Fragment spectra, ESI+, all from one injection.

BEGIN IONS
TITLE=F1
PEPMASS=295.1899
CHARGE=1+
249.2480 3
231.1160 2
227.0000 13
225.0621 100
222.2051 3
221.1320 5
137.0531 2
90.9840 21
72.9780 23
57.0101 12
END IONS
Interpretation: Ion formula probably C17H27O4+. Another ion of the same compound would help confirm this. Some main peaks are unassigned, so the spectrum may be mixed. Observed at 2558 s.

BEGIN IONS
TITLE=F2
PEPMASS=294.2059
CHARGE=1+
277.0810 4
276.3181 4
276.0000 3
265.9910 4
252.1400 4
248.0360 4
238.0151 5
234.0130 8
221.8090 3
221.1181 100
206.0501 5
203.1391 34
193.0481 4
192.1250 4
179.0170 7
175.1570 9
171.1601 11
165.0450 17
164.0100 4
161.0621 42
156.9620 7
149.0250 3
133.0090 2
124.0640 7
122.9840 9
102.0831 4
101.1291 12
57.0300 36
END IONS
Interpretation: Ion formula probably C17H28NO3+. A better scan would help confirm this. Some main peaks are unassigned, so the spectrum may be mixed. Observed at 2558 s.

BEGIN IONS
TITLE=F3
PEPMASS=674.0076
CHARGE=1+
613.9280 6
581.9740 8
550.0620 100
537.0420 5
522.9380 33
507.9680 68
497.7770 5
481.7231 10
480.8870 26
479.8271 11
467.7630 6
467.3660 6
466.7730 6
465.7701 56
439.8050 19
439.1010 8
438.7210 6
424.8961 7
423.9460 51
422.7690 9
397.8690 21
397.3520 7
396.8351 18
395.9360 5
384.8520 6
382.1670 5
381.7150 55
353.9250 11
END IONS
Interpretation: Likely inorganic or metal-containing ion. Observed at 2558 s.

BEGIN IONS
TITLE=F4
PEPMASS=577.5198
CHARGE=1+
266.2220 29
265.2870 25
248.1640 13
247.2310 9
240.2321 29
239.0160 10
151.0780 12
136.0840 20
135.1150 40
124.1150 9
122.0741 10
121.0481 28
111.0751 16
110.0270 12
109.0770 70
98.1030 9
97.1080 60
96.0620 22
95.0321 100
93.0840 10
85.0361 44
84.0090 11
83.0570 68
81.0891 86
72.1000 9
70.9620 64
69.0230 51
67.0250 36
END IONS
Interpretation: Ion formula probably C37H69O4+. A better scan would help confirm this. Some main peaks are unassigned, so the spectrum may be mixed. Observed at 2558 s.

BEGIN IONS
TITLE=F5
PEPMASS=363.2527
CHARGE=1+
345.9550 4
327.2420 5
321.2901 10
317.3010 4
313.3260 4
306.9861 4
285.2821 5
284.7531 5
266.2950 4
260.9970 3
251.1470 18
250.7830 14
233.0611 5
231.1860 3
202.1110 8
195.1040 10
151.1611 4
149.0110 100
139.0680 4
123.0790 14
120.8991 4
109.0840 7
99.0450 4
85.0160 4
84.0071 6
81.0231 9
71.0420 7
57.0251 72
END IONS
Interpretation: Composition C22H35O4+; not identified further. A better scan would help confirm this. Some main peaks are unassigned, so the spectrum may be mixed. Observed at 2559 s.

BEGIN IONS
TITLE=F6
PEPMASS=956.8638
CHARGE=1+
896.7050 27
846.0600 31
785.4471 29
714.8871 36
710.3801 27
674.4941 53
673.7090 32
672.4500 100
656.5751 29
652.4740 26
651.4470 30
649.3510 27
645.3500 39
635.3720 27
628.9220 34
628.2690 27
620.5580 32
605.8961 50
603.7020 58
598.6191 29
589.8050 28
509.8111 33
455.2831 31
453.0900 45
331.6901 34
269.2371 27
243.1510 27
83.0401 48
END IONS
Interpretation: Ion formula probably C61H114NO6+. Observed at 2559 s.

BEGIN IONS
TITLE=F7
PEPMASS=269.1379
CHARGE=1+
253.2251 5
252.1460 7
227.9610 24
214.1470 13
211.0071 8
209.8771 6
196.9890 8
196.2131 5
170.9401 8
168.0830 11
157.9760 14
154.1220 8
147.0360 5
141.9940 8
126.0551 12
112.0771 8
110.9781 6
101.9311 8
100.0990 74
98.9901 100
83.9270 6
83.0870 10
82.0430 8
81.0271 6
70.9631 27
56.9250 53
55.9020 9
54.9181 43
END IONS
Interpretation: No confident match or formula. Observed at 2559 s.

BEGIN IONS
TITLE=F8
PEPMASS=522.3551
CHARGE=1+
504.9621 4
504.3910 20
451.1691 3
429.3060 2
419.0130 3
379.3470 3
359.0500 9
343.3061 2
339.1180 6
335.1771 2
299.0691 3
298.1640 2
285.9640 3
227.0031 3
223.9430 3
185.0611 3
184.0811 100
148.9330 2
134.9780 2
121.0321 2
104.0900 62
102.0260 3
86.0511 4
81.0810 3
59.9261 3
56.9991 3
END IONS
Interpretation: Ion formula probably C26H53NO7P+. Observed at 2559 s.

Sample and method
Source: Homo sapiens
MS platform: Orbitrap Eclipse
Method: MS/MS in quadrupole linear ion trap
Material: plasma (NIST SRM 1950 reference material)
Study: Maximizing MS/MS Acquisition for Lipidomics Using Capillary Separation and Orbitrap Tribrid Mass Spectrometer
Keywords: lipidomics, nanoLC, tribrid instrument
